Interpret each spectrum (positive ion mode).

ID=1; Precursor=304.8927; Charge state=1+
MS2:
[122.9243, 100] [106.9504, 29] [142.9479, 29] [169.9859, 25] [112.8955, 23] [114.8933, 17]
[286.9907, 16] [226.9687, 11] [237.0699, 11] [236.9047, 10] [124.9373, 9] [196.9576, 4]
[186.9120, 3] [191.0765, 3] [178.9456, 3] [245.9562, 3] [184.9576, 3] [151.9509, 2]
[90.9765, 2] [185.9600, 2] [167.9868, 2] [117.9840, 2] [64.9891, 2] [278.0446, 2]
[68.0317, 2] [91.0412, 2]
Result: Likely inorganic or metal-containing ion. (p = 0.80). Elutes at 0.2 min.

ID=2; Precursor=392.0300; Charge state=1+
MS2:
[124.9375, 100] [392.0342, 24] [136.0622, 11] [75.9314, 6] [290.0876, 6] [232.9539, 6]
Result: Likely inorganic or metal-containing ion. (p = 0.65). Elutes at 0.3 min.

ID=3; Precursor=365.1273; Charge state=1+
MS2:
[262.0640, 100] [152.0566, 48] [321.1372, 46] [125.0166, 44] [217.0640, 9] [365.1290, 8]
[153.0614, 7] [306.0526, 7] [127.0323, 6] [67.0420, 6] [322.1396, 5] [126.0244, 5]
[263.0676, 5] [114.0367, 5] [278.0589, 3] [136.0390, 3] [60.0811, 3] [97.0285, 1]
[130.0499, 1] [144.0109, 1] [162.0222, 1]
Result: Tentative composition C16H21N4O4S+. (p = 0.82). Elutes at 0.4 min.
Candidates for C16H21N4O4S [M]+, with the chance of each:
- C[N+](C)(C)C(Cc1cnc(SCc2ccc([N+](=O)[O-])cc2)[nH]1)C(=O)O (in silico) 20%
- something else 80%
Peak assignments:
- 365.1290: C16H21N4O4S+ precursor
- 321.1372: C15H21N4O2S+ (CO2 lost)
- 262.0640: C12H12N3O2S+
- 217.0640: C8H13N2O3S+
- 127.0323: C5H7N2S+
- 125.0166: C5H5N2S+
- 114.0367: C5H8NS+

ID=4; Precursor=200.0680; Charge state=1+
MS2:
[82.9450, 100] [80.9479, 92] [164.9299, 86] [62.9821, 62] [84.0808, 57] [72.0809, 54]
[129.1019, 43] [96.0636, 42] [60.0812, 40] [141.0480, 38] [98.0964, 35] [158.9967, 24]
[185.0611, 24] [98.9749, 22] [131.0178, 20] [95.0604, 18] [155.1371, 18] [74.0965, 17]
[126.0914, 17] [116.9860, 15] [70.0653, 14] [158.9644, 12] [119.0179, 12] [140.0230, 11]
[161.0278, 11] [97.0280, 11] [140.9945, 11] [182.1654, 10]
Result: Ion formula C7H15KNO3+; adduct and structure open. Another ion of the same compound would help confirm this. Elutes at 0.3 min.

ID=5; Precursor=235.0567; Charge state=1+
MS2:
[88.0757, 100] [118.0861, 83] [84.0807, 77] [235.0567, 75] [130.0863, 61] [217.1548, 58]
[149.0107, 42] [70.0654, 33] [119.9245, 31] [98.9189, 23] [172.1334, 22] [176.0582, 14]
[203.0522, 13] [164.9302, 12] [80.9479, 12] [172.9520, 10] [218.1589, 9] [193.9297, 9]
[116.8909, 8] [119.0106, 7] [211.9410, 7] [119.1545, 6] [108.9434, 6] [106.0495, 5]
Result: Fragments with one fitting formula: 106.0495 C3H8NO3+. Ranked ion formulas (unconfirmed): C8H15N2O2S2+, score 0.15. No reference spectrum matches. Elutes at 0.3 min.

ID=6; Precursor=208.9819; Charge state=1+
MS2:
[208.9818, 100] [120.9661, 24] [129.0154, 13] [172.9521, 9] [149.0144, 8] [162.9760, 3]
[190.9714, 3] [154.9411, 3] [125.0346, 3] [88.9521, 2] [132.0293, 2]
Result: [M+Na]+ of C3H7O7P; best candidate, uncertain: 3-phosphoglyceric acid, O=C(O)C(O)COP(=O)(O)O. (p = 0.55). Elutes at 0.3 min.
Candidates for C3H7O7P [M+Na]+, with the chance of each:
- 3-phosphoglyceric acid, O=C(O)C(O)COP(=O)(O)O 55%
- 2-phosphoglyceric acid, O=C(O)C(CO)OP(=O)(O)O 35%
- something else 10%
Peak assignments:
- 208.9818: C3H7NaO7P+ precursor
- 190.9714: C3H5NaO6P+ (H2O lost)
- 162.9760: C2H5NaO5P+ (CH2O2 lost)
- 129.0154: C3H6NaO4+ (HPO3 lost)
- 120.9661: H3NaO4P+ (C3H4O3 lost)

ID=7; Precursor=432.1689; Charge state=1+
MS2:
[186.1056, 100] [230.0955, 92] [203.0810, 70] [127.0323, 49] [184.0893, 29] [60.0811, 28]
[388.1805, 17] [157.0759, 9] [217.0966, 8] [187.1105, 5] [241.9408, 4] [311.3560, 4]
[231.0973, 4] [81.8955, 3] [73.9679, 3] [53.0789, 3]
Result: Neutral losses: CO2 to 388.1805. Fragments with one fitting formula: 157.0759 C10H9N2+, 60.0811 C3H10N+. No confident formula. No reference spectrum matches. Elutes at 0.4 min.

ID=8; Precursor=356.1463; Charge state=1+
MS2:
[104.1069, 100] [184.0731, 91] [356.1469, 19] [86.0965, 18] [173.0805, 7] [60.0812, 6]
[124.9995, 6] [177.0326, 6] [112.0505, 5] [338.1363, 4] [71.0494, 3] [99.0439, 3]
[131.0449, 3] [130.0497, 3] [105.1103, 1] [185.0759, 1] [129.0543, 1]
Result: Tentatively the lipid LPC 5:1;O (C13H26NO8P, [M+H]+). (p = 0.89). Elutes at 0.4 min.
Peak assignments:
- 356.1469: C13H27NO8P+ precursor
- 338.1363: C13H25NO7P+ (H2O lost)
- 184.0731: C5H15NO4P+
- 173.0805: C8H13O4+
- 124.9995: C2H6O4P+
- 104.1069: C5H14NO+
- 86.0965: C5H12N+
- 60.0812: C3H10N+

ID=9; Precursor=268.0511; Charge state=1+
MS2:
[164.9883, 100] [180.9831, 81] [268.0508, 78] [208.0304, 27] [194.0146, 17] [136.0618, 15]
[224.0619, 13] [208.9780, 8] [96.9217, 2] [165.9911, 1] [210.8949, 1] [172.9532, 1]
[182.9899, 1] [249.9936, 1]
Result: Likely Ergothioneine, C[N+](C)(C)C(Cc1cnc([S-])[nH]1)C(=O)O (C9H15N3O2S, [M+K]+). Another ion of the same compound would help confirm this. (p = 0.72). Elutes at 0.3 min.
Peak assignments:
- 268.0508: C9H15KN3O2S+ precursor
- 224.0619: C8H15KN3S+ (CO2 lost)
- 208.9780: C6H6KN2O2S+ (*C(Cc1cnc([S-])[nH]1)C(=O)O)
- 208.0304: C7H11KN3S+ (C2H4O2 lost)
- 194.0146: C6H9KN3S+ (C3H6O2 lost)
- 180.9831: C5H6KN2OS+ (C4H9NO lost)
- 164.9883: C5H6KN2S+

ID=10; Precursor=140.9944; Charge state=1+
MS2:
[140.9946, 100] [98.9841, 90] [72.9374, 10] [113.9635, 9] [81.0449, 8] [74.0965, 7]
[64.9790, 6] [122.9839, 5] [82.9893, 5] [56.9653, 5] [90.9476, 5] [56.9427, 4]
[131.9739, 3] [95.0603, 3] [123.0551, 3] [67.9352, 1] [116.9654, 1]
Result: Likely formula C2H5O5P ([M+H]+, ion C2H6O5P+). (p = 0.73). Elutes at 0.3 min.
Candidates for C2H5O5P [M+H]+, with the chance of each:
- Acetyl phosphate, CC(=O)OP(=O)(O)O 16%
- (2-hydroxyacetyl)phosphonic acid, O=C(CO)P(=O)(O)O 15%
- Phosphonoacetate, O=C(O)CP(=O)(O)O 5%
- something else 64%
Peak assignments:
- 140.9946: C2H6O5P+ precursor
- 122.9839: C2H4O4P+ (H2O lost)
- 98.9841: H4O4P+ (C2H2O lost)
- 82.9893: H4O3P+ (C2H2O2 lost)

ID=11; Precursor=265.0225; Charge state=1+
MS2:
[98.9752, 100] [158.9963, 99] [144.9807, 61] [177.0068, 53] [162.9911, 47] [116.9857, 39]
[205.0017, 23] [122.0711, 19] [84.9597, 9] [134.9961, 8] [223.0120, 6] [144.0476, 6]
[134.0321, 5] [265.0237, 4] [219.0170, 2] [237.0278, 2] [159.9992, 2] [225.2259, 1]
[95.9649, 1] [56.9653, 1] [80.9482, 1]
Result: Likely calcium adduct ion: CaC7H13O8+. (p = 0.92). Elutes at 0.3 min.

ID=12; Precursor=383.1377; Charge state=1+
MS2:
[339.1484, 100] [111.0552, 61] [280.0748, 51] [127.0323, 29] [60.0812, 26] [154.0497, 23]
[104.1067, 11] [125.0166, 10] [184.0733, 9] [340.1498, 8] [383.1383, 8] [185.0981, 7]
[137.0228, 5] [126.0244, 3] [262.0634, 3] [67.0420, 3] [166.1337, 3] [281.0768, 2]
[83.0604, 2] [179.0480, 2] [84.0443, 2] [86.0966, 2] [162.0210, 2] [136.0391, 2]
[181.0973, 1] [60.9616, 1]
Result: Likely formula C16H22N4O5S ([M+H]+, ion C16H23N4O5S+). (p = 0.74). Elutes at 0.4 min.
Peak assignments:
- 383.1383: C16H23N4O5S+ precursor
- 339.1484: C15H23N4O3S+ (CO2 lost)
- 280.0748: C12H14N3O3S+
- 154.0497: C7H8NO3+
- 137.0228: C7H5O3+
- 127.0323: C5H7N2S+
- 125.0166: C5H5N2S+
- 111.0552: C5H7N2O+
- 104.1067: C5H14NO+
- 60.0812: C3H10N+

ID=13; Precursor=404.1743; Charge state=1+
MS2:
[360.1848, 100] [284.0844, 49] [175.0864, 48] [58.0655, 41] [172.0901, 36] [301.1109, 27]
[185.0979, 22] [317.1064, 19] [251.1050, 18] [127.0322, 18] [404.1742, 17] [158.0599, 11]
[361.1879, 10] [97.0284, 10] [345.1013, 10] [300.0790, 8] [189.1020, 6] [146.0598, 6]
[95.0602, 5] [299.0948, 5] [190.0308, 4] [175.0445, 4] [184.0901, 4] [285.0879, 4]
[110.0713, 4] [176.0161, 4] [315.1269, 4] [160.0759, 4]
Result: Neutral losses: CO2 to 360.1848, C3H9N to 345.1013. Fragments with one fitting formula: 97.0284 C5H5O2+, 95.0602 C5H7N2+, 58.0655 C3H8N+. Ranked ion formulas (unconfirmed): C19H26N5O3S+, score 0.26. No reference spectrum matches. Elutes at 0.3 min.

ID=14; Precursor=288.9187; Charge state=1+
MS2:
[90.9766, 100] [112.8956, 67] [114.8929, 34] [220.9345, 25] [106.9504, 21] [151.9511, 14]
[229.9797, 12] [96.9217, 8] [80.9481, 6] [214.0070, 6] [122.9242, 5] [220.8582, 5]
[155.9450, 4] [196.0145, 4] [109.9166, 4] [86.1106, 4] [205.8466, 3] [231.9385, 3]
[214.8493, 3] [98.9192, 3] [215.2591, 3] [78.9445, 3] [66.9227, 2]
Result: Likely inorganic or metal-containing ion. (p = 0.80). Elutes at 0.2 min.

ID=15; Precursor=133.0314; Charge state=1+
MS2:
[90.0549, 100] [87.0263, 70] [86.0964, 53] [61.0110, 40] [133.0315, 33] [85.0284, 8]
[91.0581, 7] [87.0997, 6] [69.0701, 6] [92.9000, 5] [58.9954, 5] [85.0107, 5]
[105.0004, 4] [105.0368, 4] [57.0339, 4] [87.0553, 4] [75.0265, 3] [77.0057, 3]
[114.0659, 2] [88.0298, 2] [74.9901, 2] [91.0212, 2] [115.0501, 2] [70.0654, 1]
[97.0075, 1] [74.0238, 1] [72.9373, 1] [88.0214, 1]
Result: Neutral losses: CH2O2 to 87.0263. Fragments with one fitting formula: 85.0284 C4H5O2+, 69.0701 C5H9+. No confident formula. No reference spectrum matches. Elutes at 0.3 min.

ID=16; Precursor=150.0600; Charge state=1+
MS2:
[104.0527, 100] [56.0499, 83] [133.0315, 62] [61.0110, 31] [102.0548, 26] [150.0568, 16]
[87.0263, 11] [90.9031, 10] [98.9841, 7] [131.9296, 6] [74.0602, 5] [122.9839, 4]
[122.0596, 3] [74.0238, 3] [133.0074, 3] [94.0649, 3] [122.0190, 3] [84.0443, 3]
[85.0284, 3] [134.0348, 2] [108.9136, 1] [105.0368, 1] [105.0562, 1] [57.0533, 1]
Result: Likely formula C5H11NO2S ([M+H]+, ion C5H12NO2S+). Class: Carboxylic acids and derivatives. (p = 0.85). Elutes at 0.3 min.
Candidates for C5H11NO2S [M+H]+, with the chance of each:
- Methionine, CSCCC(N)C(=O)O 15%
- something else 85%
Peak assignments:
- 150.0568: C5H12NO2S+ precursor
- 133.0315: C5H9O2S+ (NH3 lost)
- 104.0527: C4H10NS+ (CH2O2 lost)
- 102.0548: C4H8NO2+ (CH4S lost)
- 87.0263: C4H7S+ (CH5NO2 lost)
- 74.0602: C3H8NO+ (C2H4OS lost)
- 61.0110: C2H5S+ (C3H7NO2 lost)
- 56.0499: C3H6N+ (C2H6O2S lost)

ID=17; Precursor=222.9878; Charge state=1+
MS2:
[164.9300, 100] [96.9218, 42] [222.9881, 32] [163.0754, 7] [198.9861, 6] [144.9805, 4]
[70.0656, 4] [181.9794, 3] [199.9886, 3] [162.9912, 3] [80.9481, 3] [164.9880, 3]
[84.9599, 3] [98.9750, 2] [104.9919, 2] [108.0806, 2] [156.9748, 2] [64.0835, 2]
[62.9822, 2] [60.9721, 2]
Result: Likely inorganic or metal-containing ion. (p = 0.65). Elutes at 0.3 min.

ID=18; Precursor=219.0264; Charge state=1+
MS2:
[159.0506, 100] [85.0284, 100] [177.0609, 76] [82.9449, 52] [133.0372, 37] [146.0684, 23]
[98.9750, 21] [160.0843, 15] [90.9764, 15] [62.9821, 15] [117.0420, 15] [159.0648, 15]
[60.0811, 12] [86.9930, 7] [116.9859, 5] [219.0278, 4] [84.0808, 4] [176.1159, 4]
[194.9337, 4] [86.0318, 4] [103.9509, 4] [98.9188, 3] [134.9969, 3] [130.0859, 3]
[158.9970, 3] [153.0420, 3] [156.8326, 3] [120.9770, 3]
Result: Fragments with one fitting formula: 85.0284 C4H5O2+. Possible markers: 85.0284 (the acylcarnitine marker). No confident formula. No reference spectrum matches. Elutes at 0.2 min.

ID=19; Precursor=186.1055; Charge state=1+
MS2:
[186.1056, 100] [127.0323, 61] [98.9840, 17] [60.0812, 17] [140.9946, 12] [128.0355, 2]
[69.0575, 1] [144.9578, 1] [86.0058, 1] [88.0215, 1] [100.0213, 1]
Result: Ion formula C8H16N3S+; adduct and structure open. A better scan would help confirm this. (p = 0.98). Elutes at 0.4 min.
Candidates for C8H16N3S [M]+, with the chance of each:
- C[N+](C)(C)CCc1c[nH]c(=S)[nH]1 23%
- something else 77%
Peak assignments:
- 186.1056: C8H16N3S+ precursor
- 127.0323: C5H7N2S+ (C3H9N lost)
- 60.0812: C3H10N+

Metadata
Sample origin: Mus musculus
Mass spectrometer: Q Exactive
Preparation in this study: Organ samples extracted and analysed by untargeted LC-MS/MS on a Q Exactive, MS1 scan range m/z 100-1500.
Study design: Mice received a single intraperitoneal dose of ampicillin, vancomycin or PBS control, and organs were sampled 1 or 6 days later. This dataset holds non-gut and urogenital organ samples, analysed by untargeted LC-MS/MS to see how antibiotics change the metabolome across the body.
Run details: sex: female; material: blood
Data set: ABX 3D Mouse Plates 22-28
